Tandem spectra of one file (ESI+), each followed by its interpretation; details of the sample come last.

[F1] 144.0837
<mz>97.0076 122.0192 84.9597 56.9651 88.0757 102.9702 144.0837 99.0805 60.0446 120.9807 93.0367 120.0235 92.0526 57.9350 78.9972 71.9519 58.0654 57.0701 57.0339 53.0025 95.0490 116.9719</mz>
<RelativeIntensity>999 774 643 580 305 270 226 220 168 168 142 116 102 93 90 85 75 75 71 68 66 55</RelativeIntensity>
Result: Low-mass fragments fit 58.0654 C3H8N+, 57.0701 C4H9+. Observed at 2.9 min.

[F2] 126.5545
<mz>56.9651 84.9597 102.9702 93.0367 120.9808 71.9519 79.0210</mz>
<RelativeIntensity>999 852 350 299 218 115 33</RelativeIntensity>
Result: Likely inorganic or metal-containing ion. (p = 0.80). Observed at 2.9 min.

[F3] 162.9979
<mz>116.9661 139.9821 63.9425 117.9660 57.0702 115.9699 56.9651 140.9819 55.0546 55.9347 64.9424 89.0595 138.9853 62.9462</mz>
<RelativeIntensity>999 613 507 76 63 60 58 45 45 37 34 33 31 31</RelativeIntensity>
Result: Likely inorganic or metal-containing ion. (p = 0.80). Observed at 2.9 min.

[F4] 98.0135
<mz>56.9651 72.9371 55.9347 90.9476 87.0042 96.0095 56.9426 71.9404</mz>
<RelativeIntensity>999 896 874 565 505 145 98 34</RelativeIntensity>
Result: Likely inorganic or metal-containing ion. (p = 0.80). Observed at 2.9 min.

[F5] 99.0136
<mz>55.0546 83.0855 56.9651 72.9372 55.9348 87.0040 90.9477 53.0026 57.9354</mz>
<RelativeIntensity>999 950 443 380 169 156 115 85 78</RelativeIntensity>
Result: Likely inorganic or metal-containing ion. This scan alone may not settle the call. (p = 0.78). Observed at 2.9 min.

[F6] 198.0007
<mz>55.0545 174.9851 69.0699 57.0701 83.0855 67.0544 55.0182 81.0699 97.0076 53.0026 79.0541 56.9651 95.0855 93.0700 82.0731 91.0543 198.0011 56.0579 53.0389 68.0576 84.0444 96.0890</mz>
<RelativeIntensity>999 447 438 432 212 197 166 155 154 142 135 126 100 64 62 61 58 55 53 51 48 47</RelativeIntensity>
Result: Unknown. Observed at 2.9 min.

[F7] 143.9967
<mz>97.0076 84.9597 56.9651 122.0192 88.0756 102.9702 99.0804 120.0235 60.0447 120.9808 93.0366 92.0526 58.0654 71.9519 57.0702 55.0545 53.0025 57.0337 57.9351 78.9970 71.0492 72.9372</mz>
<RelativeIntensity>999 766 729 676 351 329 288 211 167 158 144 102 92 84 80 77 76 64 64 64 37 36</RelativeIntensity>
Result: Not annotated. Observed at 2.9 min.

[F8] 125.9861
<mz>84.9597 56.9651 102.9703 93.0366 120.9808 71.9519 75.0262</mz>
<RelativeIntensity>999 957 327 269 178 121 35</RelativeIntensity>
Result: Likely inorganic or metal-containing ion. (p = 0.80). Observed at 2.9 min.

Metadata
Source: Homo sapiens
Instrument: Q Exactive
Material: plasma
Clinical group: first episode psychosis
Study: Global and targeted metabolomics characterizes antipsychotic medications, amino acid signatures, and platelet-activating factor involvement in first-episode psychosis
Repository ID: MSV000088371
